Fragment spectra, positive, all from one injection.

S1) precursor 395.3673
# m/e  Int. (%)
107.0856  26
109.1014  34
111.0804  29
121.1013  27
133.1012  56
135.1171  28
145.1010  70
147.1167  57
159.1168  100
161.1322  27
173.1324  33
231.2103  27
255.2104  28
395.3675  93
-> Fragments with one fitting formula: 173.1324 C13H17+, 161.1322 C12H17+, 159.1168 C12H15+, 147.1167 C11H15+, 145.1010 C11H13+, 135.1171 C10H15+, 133.1012 C10H13+, 121.1013 C9H13+, 109.1014 C8H13+, 107.0856 C8H11+. No confident formula. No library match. Observed at 478 s.

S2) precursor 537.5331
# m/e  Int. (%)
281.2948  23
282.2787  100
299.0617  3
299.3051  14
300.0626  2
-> No confident formula. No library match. Observed at 499 s.

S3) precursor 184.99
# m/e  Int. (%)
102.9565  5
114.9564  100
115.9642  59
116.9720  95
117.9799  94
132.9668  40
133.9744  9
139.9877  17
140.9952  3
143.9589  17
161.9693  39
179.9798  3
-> Likely inorganic or metal-containing ion. Estimated probability 0.80. Observed at 501 s.

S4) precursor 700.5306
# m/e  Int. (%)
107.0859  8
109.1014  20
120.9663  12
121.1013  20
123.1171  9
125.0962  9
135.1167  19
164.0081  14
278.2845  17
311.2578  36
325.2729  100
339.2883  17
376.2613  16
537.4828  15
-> Fragments with one fitting formula: 135.1167 C10H15+, 125.0962 C8H13O+, 123.1171 C9H15+, 121.1013 C9H13+, 109.1014 C8H13+, 107.0859 C8H11+. No confident formula. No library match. Observed at 485 s.

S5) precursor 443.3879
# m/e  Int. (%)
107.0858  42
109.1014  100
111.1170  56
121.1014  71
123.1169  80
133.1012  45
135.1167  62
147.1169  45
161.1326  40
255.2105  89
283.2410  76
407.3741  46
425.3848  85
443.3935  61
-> Fragments with one fitting formula: 161.1326 C12H17+, 147.1169 C11H15+, 135.1167 C10H15+, 133.1012 C10H13+, 123.1169 C9H15+, 121.1014 C9H13+, 111.1170 C8H15+, 109.1014 C8H13+, 107.0858 C8H11+. No confident formula. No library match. Observed at 464 s.

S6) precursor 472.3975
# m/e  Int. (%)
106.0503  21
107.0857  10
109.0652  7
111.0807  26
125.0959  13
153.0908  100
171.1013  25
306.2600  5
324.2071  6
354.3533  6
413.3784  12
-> Fragments with one fitting formula: 111.0807 C7H11O+, 109.0652 C7H9O+, 107.0857 C8H11+, 106.0503 C3H8NO3+. No confident formula. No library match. Observed at 466 s.

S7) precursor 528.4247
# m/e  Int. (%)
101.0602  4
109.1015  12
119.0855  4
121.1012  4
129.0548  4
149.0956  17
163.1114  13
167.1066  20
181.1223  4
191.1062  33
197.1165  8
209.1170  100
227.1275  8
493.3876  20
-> Fragments with one fitting formula: 109.1015 C8H13+. No confident formula. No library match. Observed at 473 s.

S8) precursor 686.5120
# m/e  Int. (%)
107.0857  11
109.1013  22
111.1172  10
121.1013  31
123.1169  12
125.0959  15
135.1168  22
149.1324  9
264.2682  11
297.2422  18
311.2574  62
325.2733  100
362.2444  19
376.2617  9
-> Fragments with one fitting formula: 149.1324 C11H17+, 135.1168 C10H15+, 123.1169 C9H15+, 121.1013 C9H13+, 111.1172 C8H15+, 109.1013 C8H13+, 107.0857 C8H11+. No confident formula. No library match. Observed at 459 s.

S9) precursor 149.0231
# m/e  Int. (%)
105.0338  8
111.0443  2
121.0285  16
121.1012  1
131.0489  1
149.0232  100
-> No confident formula. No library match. Observed at 460 s.

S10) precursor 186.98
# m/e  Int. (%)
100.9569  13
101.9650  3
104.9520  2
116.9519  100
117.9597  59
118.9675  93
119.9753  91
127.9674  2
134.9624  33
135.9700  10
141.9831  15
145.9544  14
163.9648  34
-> Likely inorganic or metal-containing ion. Estimated probability 0.80. Observed at 492 s.

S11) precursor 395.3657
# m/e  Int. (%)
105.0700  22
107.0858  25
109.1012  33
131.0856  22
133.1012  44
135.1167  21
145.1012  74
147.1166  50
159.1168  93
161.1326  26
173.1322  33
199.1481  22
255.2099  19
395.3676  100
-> Fragments with one fitting formula: 173.1322 C13H17+, 161.1326 C12H17+, 159.1168 C12H15+, 147.1166 C11H15+, 145.1012 C11H13+, 135.1167 C10H15+, 133.1012 C10H13+, 131.0856 C10H11+, 109.1012 C8H13+, 107.0858 C8H11+, 105.0700 C8H9+. No confident formula. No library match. Observed at 461 s.

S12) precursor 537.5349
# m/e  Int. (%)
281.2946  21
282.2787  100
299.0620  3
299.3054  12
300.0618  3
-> No confident formula. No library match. Observed at 505 s.

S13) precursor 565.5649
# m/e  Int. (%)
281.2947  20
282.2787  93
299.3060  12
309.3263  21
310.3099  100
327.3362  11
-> No confident formula. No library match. Observed at 506 s.

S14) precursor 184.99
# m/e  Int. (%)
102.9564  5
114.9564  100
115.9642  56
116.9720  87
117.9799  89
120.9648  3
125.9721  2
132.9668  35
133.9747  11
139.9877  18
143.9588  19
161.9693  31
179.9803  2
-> Likely inorganic or metal-containing ion. Estimated probability 0.80. Observed at 495 s.

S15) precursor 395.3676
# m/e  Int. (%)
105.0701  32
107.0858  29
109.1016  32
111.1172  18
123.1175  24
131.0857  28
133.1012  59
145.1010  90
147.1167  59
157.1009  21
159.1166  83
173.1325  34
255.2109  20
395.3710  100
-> Fragments with one fitting formula: 173.1325 C13H17+, 159.1166 C12H15+, 157.1009 C12H13+, 147.1167 C11H15+, 145.1010 C11H13+, 133.1012 C10H13+, 131.0857 C10H11+, 123.1175 C9H15+, 111.1172 C8H15+, 109.1016 C8H13+, 107.0858 C8H11+, 105.0701 C8H9+. No confident formula. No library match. Observed at 490 s.

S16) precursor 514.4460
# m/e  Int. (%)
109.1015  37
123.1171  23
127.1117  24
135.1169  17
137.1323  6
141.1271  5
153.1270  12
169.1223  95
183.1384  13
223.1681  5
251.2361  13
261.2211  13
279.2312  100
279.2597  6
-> Fragments with one fitting formula: 137.1323 C10H17+, 135.1169 C10H15+, 127.1117 C8H15O+, 123.1171 C9H15+, 109.1015 C8H13+. No confident formula. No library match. Observed at 475 s.

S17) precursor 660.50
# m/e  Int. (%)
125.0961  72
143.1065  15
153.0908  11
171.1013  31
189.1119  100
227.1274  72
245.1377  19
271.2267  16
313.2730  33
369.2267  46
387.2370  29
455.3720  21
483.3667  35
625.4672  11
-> Fragments with one fitting formula: 125.0961 C8H13O+. No confident formula. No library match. Observed at 457 s.

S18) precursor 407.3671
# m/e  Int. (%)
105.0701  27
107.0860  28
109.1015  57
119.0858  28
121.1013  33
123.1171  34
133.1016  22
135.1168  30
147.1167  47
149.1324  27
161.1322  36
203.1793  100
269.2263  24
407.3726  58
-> Fragments with one fitting formula: 161.1322 C12H17+, 149.1324 C11H17+, 147.1167 C11H15+, 135.1168 C10H15+, 133.1016 C10H13+, 123.1171 C9H15+, 121.1013 C9H13+, 119.0858 C9H11+, 109.1015 C8H13+, 107.0860 C8H11+, 105.0701 C8H9+. No confident formula. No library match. Observed at 495 s.

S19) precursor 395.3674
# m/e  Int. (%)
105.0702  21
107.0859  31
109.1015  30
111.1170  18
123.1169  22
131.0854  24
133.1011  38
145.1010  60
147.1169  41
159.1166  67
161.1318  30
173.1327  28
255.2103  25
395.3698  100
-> Fragments with one fitting formula: 173.1327 C13H17+, 161.1318 C12H17+, 159.1166 C12H15+, 147.1169 C11H15+, 145.1010 C11H13+, 133.1011 C10H13+, 131.0854 C10H11+, 123.1169 C9H15+, 111.1170 C8H15+, 109.1015 C8H13+, 107.0859 C8H11+, 105.0702 C8H9+. No confident formula. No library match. Observed at 471 s.

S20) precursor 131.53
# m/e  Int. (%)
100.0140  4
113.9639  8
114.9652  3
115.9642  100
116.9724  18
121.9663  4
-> Likely inorganic or metal-containing ion. Estimated probability 0.80. Observed at 450 s.

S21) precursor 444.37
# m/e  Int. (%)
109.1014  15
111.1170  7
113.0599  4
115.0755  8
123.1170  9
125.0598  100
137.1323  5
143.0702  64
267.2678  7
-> Fragments with one fitting formula: 125.0598 C7H9O2+, 123.1170 C9H15+, 115.0755 C6H11O2+, 111.1170 C8H15+, 109.1014 C8H13+. No confident formula. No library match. Observed at 451 s.

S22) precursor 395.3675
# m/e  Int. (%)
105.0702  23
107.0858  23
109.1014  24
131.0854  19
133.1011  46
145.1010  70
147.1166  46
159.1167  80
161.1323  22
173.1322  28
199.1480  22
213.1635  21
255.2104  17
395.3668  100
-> Fragments with one fitting formula: 173.1322 C13H17+, 161.1323 C12H17+, 159.1167 C12H15+, 147.1166 C11H15+, 145.1010 C11H13+, 133.1011 C10H13+, 131.0854 C10H11+, 109.1014 C8H13+, 107.0858 C8H11+, 105.0702 C8H9+. No confident formula. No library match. Observed at 455 s.

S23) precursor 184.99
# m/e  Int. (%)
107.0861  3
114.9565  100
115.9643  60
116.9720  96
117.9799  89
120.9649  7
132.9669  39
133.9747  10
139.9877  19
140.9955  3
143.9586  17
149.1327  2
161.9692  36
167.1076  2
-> Likely inorganic or metal-containing ion. Estimated probability 0.80. Observed at 472 s.

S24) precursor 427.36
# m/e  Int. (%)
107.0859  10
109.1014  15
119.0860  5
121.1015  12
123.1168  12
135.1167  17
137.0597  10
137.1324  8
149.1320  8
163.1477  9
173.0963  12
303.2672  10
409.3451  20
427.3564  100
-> Fragments with one fitting formula: 163.1477 C12H19+, 149.1320 C11H17+, 137.1324 C10H17+, 135.1167 C10H15+, 123.1168 C9H15+, 121.1015 C9H13+, 119.0860 C9H11+, 109.1014 C8H13+, 107.0859 C8H11+. No confident formula. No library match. Observed at 469 s.

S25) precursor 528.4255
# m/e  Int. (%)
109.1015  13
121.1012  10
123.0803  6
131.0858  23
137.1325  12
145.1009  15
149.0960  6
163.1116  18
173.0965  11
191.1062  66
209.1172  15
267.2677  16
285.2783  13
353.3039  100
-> Fragments with one fitting formula: 145.1009 C11H13+, 137.1325 C10H17+, 131.0858 C10H11+, 121.1012 C9H13+, 109.1015 C8H13+. No confident formula. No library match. Observed at 451 s.

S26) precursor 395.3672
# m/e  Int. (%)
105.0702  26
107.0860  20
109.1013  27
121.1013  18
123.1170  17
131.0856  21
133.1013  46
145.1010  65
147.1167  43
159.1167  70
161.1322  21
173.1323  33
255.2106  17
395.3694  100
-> Fragments with one fitting formula: 173.1323 C13H17+, 161.1322 C12H17+, 159.1167 C12H15+, 147.1167 C11H15+, 145.1010 C11H13+, 133.1013 C10H13+, 131.0856 C10H11+, 123.1170 C9H15+, 121.1013 C9H13+, 109.1013 C8H13+, 107.0860 C8H11+, 105.0702 C8H9+. No confident formula. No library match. Observed at 484 s.

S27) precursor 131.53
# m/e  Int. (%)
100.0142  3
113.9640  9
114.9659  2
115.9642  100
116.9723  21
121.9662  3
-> Likely inorganic or metal-containing ion. Estimated probability 0.80. Observed at 464 s.

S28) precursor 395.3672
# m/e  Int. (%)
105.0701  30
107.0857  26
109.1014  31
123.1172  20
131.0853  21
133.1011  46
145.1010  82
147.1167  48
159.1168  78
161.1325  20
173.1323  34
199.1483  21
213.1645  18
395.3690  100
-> Fragments with one fitting formula: 173.1323 C13H17+, 161.1325 C12H17+, 159.1168 C12H15+, 147.1167 C11H15+, 145.1010 C11H13+, 133.1011 C10H13+, 131.0853 C10H11+, 123.1172 C9H15+, 109.1014 C8H13+, 107.0857 C8H11+, 105.0701 C8H9+. No confident formula. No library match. Observed at 497 s.

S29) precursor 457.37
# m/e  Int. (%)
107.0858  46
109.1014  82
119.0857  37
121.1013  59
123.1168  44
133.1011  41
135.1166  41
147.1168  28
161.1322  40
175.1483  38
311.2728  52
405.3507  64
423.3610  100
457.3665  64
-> Fragments with one fitting formula: 161.1322 C12H17+, 147.1168 C11H15+, 135.1166 C10H15+, 133.1011 C10H13+, 123.1168 C9H15+, 121.1013 C9H13+, 119.0857 C9H11+, 109.1014 C8H13+, 107.0858 C8H11+. No confident formula. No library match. Observed at 460 s.

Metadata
Organisms in the study include: Homo sapiens, Felis catus
Acquired on: qExactive
Extract: 70% methanol swab extract
Method: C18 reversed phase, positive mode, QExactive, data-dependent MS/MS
Dataset: Fermentation Festival Samples GNPS
Keywords: Fermentation
